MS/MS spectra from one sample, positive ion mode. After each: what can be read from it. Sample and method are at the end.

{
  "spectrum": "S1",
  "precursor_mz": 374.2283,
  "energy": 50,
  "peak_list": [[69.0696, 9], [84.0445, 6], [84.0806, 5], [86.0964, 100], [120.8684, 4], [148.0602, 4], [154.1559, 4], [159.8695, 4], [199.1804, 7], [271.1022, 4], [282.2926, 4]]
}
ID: C17H32N3O6+; most likely C17H31N3O6 as [M+H]+. No structure assigned. (p = 0.98). Retention time: 5.8 min.
Peak formulas, by exact mass: 69.0696 = C5H9+; 84.0445 = C4H6NO+; 84.0806 = C5H10N+; 86.0964 = C5H12N+; 148.0602 = C5H10NO4+; 199.1804 = C11H23N2O+
Ranked candidates for C17H31N3O6 [M+H]+: Ile-Ile-Glu, CCC(C)C(N)C(=O)NC(C(=O)NC(CCC(=O)O)C(=O)O)C(C)CC 20%; Ile-Leu-Glu, CCC(C)C(N)C(=O)NC(CC(C)C)C(=O)NC(CCC(=O)O)C(=O)O 4%; not listed 76%

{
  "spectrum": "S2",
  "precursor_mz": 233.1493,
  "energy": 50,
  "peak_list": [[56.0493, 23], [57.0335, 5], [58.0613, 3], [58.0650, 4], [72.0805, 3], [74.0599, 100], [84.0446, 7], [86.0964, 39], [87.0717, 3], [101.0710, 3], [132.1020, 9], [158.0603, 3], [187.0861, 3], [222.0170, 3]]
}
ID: C10H21N2O4+; most likely C10H20N2O4 as [M+H]+. No structure assigned. Likely class: Carboxylic acids and derivatives. (p = 0.98). Retention time: 5.8 min.
Peak formulas, by exact mass: 56.0493 = C3H6N+; 57.0335 = C3H5O+; 74.0599 = C3H8NO+; 84.0446 = C4H6NO+; 86.0964 = C5H12N+; 132.1020 = C6H14NO2+
Ranked candidates for C10H20N2O4 [M+H]+: Threonylleucine, CC(C)CC(NC(=O)C(N)C(C)O)C(=O)O 30%; Thr-Ile, CCC(C)C(NC(=O)C(N)C(C)O)C(=O)O 10%; not listed 60%

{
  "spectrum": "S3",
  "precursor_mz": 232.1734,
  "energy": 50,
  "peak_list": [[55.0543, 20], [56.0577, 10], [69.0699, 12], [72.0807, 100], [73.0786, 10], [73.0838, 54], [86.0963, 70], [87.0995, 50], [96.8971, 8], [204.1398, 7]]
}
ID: [M+H]+ of C11H22N2O3; a weak lead is ValylIsoleucine, CCC(C)C(NC(=O)C(N)C(C)C)C(=O)O or something close to it. Likely class: Carboxylic acids and derivatives. What was isolated is the M+1 isotope of that ion. (p = 0.51). Retention time: 5.8 min.

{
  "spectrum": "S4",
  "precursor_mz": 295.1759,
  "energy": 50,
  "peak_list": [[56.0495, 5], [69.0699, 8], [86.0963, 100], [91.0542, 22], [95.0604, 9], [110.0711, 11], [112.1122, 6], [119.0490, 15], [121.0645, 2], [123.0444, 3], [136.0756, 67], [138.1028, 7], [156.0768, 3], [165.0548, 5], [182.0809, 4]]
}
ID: C14H23N4O3+; most likely C14H22N4O3 as [M+H]+. No structure assigned. Likely class: Carboxylic acids and derivatives. This scan alone may not settle the call. (p = 0.75) The spectrum may be mixed. Retention time: 5.8 min.
Peak formulas, by exact mass: 56.0495 = C3H6N+; 69.0699 = C5H9+; 86.0963 = C5H12N+; 91.0542 = C7H7+; 95.0604 = C5H7N2+; 110.0711 = C5H8N3+; 112.1122 = C7H14N+; 119.0490 = C8H7O+; 136.0756 = C8H10NO+; 138.1028 = C7H12N3+; 165.0548 = C9H9O3+

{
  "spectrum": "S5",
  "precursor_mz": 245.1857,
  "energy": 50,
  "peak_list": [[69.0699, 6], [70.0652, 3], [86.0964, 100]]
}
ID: [M+H]+ of C12H24N2O3; a weak lead is H-Leu-Ile-OH, CCC(C)C(NC(=O)C(N)CC(C)C)C(=O)O or something close to it. Likely class: Carboxylic acids and derivatives. (p = 0.58). Retention time: 5.8 min.
Peak formulas, by exact mass: 69.0699 = C5H9+; 86.0964 = C5H12N+

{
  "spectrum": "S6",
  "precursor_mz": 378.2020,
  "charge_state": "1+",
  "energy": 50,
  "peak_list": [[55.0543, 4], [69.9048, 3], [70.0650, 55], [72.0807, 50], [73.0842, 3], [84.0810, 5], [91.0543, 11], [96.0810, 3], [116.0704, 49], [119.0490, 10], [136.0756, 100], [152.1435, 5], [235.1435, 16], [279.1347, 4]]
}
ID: [M+H]+ of C19H27N3O5; a weak lead is Tyr-Val-Pro, CC(C)C(NC(=O)C(N)Cc1ccc(O)cc1)C(=O)N1CCCC1C(=O)O or something close to it. (p = 0.52). Retention time: 5.8 min.
Peak formulas, by exact mass: 70.0650 = C4H8N+; 72.0807 = C4H10N+; 84.0810 = C5H10N+; 91.0543 = C7H7+; 116.0704 = C5H10NO2+; 119.0490 = C8H7O+; 136.0756 = C8H10NO+; 152.1435 = C10H18N+; 235.1435 = C13H19N2O2+
Ranked candidates for C19H27N3O5 [M+H]+: Val-Tyr-Pro, CC(C)C(N)C(=O)NC(Cc1ccc(O)cc1)C(=O)N1CCCC1C(=O)O 27%; Tyr-Val-Pro, CC(C)C(NC(=O)C(N)Cc1ccc(O)cc1)C(=O)N1CCCC1C(=O)O 20%; not listed 53%

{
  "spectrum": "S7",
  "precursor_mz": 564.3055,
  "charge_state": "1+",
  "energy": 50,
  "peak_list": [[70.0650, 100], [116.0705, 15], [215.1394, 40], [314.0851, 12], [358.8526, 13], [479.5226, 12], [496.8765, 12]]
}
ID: By mass alone: 116.0705 C5H10NO2+, 70.0650 C4H8N+. Possible markers: 70.0650 (proline immonium). Retention time: 5.8 min.

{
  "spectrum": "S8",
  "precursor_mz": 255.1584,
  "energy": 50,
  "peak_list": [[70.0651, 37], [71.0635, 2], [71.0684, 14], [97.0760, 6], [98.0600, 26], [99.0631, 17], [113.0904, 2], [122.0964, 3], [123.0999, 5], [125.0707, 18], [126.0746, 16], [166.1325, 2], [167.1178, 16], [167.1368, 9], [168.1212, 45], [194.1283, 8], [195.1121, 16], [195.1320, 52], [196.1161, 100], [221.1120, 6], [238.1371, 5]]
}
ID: By mass alone: 97.0760 C5H9N2+, 70.0651 C4H8N+. Possible markers: 70.0651 (proline immonium). The spectrum may be mixed. Retention time: 5.8 min.

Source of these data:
MS platform: Thermo Orbitrap Exploris 240
Sample metadata: run type: pooled QC; material: Bacterial cells
Data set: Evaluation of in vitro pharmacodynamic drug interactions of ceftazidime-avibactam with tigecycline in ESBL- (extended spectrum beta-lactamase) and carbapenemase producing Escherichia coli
